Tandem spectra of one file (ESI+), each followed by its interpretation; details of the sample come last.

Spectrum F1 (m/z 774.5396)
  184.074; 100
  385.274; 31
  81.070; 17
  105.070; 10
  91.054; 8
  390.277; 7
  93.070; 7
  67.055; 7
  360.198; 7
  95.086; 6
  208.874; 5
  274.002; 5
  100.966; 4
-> Ion formula probably C45H77NO7P+. This scan alone may not settle the call. (p = 0.52). Retention 8.9 min.
Peak assignments: 67.055 C5H7+; 81.070 C6H9+; 91.054 C7H7+; 93.070 C7H9+; 95.086 C7H11+; 105.070 C8H9+; 184.074 C5H15NO4P+; 360.198 C24H26NO2+; 385.274 C25H37O3+; 390.277 C20H41NO4P+

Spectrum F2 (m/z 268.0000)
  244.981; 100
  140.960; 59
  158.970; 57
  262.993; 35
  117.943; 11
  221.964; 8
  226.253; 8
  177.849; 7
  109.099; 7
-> Likely inorganic or metal-containing ion. (p = 0.80). Retention 8.9 min.

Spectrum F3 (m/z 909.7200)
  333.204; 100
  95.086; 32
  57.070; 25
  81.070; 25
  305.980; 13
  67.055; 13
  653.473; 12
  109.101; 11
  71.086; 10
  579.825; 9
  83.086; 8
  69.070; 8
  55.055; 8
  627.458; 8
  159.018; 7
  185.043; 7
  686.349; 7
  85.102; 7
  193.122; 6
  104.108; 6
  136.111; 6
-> Ion formula probably C55H98NaO8+. Retention 9.0 min.
Peak assignments: 55.055 C4H7+; 57.070 C4H9+; 67.055 C5H7+; 69.070 C5H9+; 71.086 C5H11+; 81.070 C6H9+; 83.086 C6H11+; 85.102 C6H13+; 95.086 C7H11+; 109.101 C8H13+; 185.043 C6H10NaO5+; 193.122 C12H17O2+; 333.204 C18H30NaO4+; 627.458 C37H64NaO6+; 653.473 C39H66NaO6+

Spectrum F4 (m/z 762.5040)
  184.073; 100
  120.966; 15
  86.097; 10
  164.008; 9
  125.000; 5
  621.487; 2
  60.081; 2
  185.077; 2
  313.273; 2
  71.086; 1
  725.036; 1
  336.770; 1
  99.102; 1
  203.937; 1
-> Ion formula probably C41H74NNaO8P+. (p = 0.87). Retention 9.0 min.
Peak assignments: 86.097 C5H12N+; 164.008 C2H8NNaO4P+

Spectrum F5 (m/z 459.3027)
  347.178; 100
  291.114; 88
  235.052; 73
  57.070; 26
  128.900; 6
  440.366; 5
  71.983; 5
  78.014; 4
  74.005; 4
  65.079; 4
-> Likely formula C28H43O3P ([M+H]+, ion C28H44O3P+). Class: Benzene and substituted derivatives. (p = 0.88). Retention 9.1 min.
Peak assignments: 57.070 C4H9+; 235.052 C12H12O3P+; 291.114 C16H20O3P+; 347.178 C20H28O3P+
Candidates for C28H43O3P [M+H]+, with the chance of each: bis(2,4-ditert-butylphenyl) hydrogen phosphite, CC(C)(C)c1ccc(OP(O)Oc2ccc(C(C)(C)C)cc2C(C)(C)C)c(C(C)(C)C)c1: 49%; bis(3,5-ditert-butylphenyl) hydrogen phosphite, CC(C)(C)c1cc(OP(O)Oc2cc(C(C)(C)C)cc(C(C)(C)C)c2)cc(C(C)(C)C)c1: 3%; bis(3,4-ditert-butylphenyl) hydrogen phosphite, CC(C)(C)c1ccc(OP(O)Oc2ccc(C(C)(C)C)c(C(C)(C)C)c2)cc1C(C)(C)C: 3%; other: 45%

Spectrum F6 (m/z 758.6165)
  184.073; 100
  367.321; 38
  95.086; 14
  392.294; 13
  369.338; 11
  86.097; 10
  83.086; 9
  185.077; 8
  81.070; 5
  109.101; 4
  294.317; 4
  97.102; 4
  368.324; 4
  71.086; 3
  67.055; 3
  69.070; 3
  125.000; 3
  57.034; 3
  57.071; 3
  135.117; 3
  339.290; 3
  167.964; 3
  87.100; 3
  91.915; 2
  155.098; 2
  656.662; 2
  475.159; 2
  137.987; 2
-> Low-mass fragments fit 95.086 C7H11+, 86.097 C5H12N+, 83.086 C6H11+. Retention 9.1 min.

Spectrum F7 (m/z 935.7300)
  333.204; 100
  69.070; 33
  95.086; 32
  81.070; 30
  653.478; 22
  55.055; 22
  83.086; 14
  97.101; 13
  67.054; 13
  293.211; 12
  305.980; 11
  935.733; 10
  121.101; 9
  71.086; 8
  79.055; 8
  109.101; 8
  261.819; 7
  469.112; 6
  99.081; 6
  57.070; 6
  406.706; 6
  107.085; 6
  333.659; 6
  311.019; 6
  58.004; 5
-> Ion formula probably C57H100NaO8+. Retention 9.2 min.
Peak assignments: 55.055 C4H7+; 57.070 C4H9+; 67.054 C5H7+; 69.070 C5H9+; 71.086 C5H11+; 79.055 C6H7+; 81.070 C6H9+; 83.086 C6H11+; 95.086 C7H11+; 97.101 C7H13+; 99.081 C6H11O+; 107.085 C8H11+; 109.101 C8H13+; 121.101 C9H13+; 293.211 C18H29O3+; 333.204 C18H30NaO4+; 935.733 precursor

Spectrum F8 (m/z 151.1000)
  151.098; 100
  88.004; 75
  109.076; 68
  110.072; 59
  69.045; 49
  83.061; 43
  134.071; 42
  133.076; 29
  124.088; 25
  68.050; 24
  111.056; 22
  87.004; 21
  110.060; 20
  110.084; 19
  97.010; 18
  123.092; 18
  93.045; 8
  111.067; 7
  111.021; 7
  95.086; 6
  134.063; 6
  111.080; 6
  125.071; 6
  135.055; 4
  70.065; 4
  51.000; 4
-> Ion formula probably C7H11N4+. (p = 0.85). Retention 9.3 min.
Peak assignments: 68.050 C4H6N+ (C3H5N3 lost); 69.045 C3H5N2+ (C4H6N2 lost); 70.065 C4H8N+ (C3H3N3 lost); 83.061 C4H7N2+ (C3H4N2 lost); 93.045 C5H5N2+ (C2H6N2 lost); 109.076 C6H9N2+ (CH2N2 lost); 110.072 C5H8N3+ (C2H3N lost); 111.067 C4H7N4+ (C3H4 lost); 124.088 C6H10N3+ (HCN lost); 134.071 C7H8N3+ (NH3 lost); 151.098 precursor

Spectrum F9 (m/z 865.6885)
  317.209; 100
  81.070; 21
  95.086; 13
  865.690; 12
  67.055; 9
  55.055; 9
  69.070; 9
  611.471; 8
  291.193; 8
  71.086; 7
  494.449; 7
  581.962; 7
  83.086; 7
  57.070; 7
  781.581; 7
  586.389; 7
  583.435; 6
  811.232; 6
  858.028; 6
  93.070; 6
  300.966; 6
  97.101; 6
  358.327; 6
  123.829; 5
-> Low-mass fragments fit 97.101 C7H13+, 95.086 C7H11+, 93.070 C7H9+, 83.086 C6H11+, 81.070 C6H9+, 71.086 C5H11+, 69.070 C5H9+, 67.055 C5H7+, 57.070 C4H9+, 55.055 C4H7+. Retention 9.3 min.

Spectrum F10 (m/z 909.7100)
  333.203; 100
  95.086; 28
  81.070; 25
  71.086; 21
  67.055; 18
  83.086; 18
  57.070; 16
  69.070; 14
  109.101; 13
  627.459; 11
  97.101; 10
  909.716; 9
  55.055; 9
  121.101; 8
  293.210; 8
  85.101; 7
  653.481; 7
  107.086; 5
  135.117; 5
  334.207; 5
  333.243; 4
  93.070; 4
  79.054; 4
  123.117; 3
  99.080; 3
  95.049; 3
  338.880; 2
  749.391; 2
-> Ion formula probably C55H98NaO8+. Retention 9.5 min.
Peak assignments: 55.055 C4H7+; 57.070 C4H9+; 67.055 C5H7+; 69.070 C5H9+; 71.086 C5H11+; 81.070 C6H9+; 83.086 C6H11+; 85.101 C6H13+; 93.070 C7H9+; 95.086 C7H11+; 97.101 C7H13+; 107.086 C8H11+; 109.101 C8H13+; 121.101 C9H13+; 135.117 C10H15+; 333.203 C18H30NaO4+; 333.243 C21H33O3+; 627.459 C37H64NaO6+; 909.716 precursor

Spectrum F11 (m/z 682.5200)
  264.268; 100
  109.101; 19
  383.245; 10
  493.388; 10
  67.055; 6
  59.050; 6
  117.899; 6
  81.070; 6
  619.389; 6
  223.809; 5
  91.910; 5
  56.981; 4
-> Low-mass fragments fit 109.101 C8H13+, 81.070 C6H9+, 67.055 C5H7+, 59.050 C3H7O+. Ranked ion formulas (unconfirmed): C46H68NO3+ (score 0.27, explains 63%). Retention 9.5 min.

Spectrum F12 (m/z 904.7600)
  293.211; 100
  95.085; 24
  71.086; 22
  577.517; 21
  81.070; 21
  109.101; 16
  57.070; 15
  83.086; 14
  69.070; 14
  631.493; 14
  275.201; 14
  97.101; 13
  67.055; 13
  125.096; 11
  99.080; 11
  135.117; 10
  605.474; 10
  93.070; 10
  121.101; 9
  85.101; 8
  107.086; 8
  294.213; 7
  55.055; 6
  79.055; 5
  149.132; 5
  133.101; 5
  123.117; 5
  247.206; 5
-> Ion formula probably C55H102NO8+. Retention 9.6 min.
Peak assignments: 55.055 C4H7+; 57.070 C4H9+; 67.055 C5H7+; 69.070 C5H9+; 71.086 C5H11+; 79.055 C6H7+; 81.070 C6H9+; 83.086 C6H11+; 85.101 C6H13+; 93.070 C7H9+; 95.085 C7H11+; 97.101 C7H13+; 99.080 C6H11O+; 107.086 C8H11+; 109.101 C8H13+; 121.101 C9H13+; 123.117 C9H15+; 125.096 C8H13O+; 133.101 C10H13+; 135.117 C10H15+; 149.132 C11H17+; 247.206 C17H27O+; 275.201 C18H27O2+; 293.211 C18H29O3+; 577.517 C37H69O4+; 631.493 C39H67O6+

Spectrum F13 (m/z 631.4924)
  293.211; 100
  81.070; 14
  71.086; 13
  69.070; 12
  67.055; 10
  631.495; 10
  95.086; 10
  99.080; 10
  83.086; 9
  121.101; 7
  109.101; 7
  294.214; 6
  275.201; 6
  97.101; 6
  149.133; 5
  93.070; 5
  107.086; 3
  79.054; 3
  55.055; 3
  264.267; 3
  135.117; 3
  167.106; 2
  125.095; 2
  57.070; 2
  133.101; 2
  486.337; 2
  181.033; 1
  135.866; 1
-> Ion formula probably C39H67O6+. Another ion of the same compound would help confirm this. (p = 0.75). Retention 9.6 min.
Peak assignments: 67.055 C5H7+; 69.070 C5H9+; 71.086 C5H11+; 81.070 C6H9+; 83.086 C6H11+; 93.070 C7H9+; 95.086 C7H11+; 97.101 C7H13+; 99.080 C6H11O+; 109.101 C8H13+; 121.101 C9H13+; 149.133 C11H17+; 275.201 C18H27O2+; 293.211 C18H29O3+; 631.495 precursor

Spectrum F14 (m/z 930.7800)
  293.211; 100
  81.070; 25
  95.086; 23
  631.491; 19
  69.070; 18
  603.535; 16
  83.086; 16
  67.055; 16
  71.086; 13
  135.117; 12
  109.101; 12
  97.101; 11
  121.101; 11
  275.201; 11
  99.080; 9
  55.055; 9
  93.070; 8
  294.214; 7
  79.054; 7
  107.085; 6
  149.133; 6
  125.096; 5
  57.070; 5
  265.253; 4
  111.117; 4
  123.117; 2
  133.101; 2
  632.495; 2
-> Ion formula probably C57H104NO8+. Retention 9.7 min.
Peak assignments: 55.055 C4H7+; 57.070 C4H9+; 67.055 C5H7+; 69.070 C5H9+; 71.086 C5H11+; 79.054 C6H7+; 81.070 C6H9+; 83.086 C6H11+; 93.070 C7H9+; 95.086 C7H11+; 97.101 C7H13+; 99.080 C6H11O+; 107.085 C8H11+; 109.101 C8H13+; 121.101 C9H13+; 125.096 C8H13O+; 135.117 C10H15+; 149.133 C11H17+; 265.253 C18H33O+; 275.201 C18H27O2+; 293.211 C18H29O3+; 603.535 C39H71O4+; 631.491 C39H67O6+

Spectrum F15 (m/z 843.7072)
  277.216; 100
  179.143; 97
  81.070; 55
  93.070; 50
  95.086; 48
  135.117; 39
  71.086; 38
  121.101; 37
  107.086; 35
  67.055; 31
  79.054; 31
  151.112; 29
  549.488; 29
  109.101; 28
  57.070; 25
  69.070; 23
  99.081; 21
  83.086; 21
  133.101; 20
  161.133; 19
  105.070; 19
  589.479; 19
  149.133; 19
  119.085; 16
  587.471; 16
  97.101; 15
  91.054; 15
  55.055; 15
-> Ion formula probably C51H96NaO7+. Another ion of the same compound would help confirm this. (p = 0.57). Retention 9.7 min.
Peak assignments: 55.055 C4H7+; 57.070 C4H9+; 67.055 C5H7+; 69.070 C5H9+; 71.086 C5H11+; 79.054 C6H7+; 81.070 C6H9+; 83.086 C6H11+; 91.054 C7H7+; 93.070 C7H9+; 95.086 C7H11+; 97.101 C7H13+; 99.081 C6H11O+; 105.070 C8H9+; 107.086 C8H11+; 109.101 C8H13+; 119.085 C9H11+; 121.101 C9H13+; 133.101 C10H13+; 135.117 C10H15+; 149.133 C11H17+; 151.112 C10H15O+; 161.133 C12H17+; 179.143 C12H19O+; 277.216 C18H29O2+; 589.479 C35H66NaO5+

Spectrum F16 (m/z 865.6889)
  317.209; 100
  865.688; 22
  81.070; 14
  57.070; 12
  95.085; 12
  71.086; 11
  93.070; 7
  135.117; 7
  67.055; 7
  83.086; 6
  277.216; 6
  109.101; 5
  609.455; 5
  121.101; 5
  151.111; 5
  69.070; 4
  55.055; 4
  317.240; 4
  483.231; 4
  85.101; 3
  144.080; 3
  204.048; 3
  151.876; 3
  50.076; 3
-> Ion formula probably C53H94NaO7+. Retention 9.9 min.
Peak assignments: 57.070 C4H9+; 67.055 C5H7+; 71.086 C5H11+; 81.070 C6H9+; 83.086 C6H11+; 93.070 C7H9+; 95.085 C7H11+; 109.101 C8H13+; 121.101 C9H13+; 135.117 C10H15+; 151.111 C10H15O+; 277.216 C18H29O2+; 317.209 C18H30NaO3+; 865.688 precursor

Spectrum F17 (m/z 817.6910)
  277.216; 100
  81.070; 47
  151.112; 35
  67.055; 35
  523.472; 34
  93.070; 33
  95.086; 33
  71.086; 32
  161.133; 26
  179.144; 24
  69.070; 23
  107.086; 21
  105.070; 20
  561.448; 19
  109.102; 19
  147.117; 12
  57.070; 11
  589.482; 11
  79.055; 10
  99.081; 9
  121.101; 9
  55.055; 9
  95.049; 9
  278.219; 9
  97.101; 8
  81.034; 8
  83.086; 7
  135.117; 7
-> Low-mass fragments fit 161.133 C12H17+, 151.112 C10H15O+, 147.117 C11H15+, 135.117 C10H15+, 121.101 C9H13+, 109.102 C8H13+, 107.086 C8H11+, 105.070 C8H9+, 99.081 C6H11O+, 97.101 C7H13+, 95.086 C7H11+, 95.049 C6H7O+, 93.070 C7H9+, 83.086 C6H11+, 81.070 C6H9+, 81.034 C5H5O+, 79.055 C6H7+, 71.086 C5H11+, 69.070 C5H9+, 67.055 C5H7+, 57.070 C4H9+, 55.055 C4H7+. Retention 9.9 min.

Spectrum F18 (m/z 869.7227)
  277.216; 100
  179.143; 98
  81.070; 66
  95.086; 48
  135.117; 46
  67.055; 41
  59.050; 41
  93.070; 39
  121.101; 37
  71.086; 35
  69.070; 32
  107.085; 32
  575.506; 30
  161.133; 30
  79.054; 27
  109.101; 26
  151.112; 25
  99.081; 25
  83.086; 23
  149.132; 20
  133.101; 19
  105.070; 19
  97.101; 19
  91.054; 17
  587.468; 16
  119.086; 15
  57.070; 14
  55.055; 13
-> Ion formula probably C53H98NaO7+. Another ion of the same compound would help confirm this. (p = 0.59). Retention 9.9 min.
Peak assignments: 55.055 C4H7+; 57.070 C4H9+; 59.050 C3H7O+; 67.055 C5H7+; 69.070 C5H9+; 71.086 C5H11+; 79.054 C6H7+; 81.070 C6H9+; 83.086 C6H11+; 91.054 C7H7+; 93.070 C7H9+; 95.086 C7H11+; 97.101 C7H13+; 99.081 C6H11O+; 105.070 C8H9+; 107.085 C8H11+; 109.101 C8H13+; 119.086 C9H11+; 121.101 C9H13+; 133.101 C10H13+; 135.117 C10H15+; 149.132 C11H17+; 151.112 C10H15O+; 161.133 C12H17+; 179.143 C12H19O+; 277.216 C18H29O2+; 575.506 C37H67O4+

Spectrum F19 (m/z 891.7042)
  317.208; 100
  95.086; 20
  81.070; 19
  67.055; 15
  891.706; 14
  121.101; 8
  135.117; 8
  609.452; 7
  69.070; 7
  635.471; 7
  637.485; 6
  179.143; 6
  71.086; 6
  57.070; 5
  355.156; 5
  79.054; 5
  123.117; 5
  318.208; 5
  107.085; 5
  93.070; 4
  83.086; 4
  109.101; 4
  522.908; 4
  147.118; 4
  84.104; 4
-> Ion formula probably C55H96NaO7+. Retention 9.9 min.
Peak assignments: 57.070 C4H9+; 67.055 C5H7+; 69.070 C5H9+; 71.086 C5H11+; 79.054 C6H7+; 81.070 C6H9+; 83.086 C6H11+; 93.070 C7H9+; 95.086 C7H11+; 107.085 C8H11+; 109.101 C8H13+; 121.101 C9H13+; 123.117 C9H15+; 135.117 C10H15+; 179.143 C12H19O+; 317.208 C18H30NaO3+; 355.156 C21H23O5+; 637.485 C41H65O5+; 891.706 precursor

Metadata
Species: Mus musculus
Mass spectrometer: Q Exactive
Study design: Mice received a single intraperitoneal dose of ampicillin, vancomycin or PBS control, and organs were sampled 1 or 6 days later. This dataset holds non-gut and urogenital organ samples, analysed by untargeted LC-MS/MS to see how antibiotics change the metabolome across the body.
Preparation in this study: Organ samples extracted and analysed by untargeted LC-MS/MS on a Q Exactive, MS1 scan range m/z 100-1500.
Sex: female
Material: spleen
Data set: ABX 3D Mouse Plates 22-28
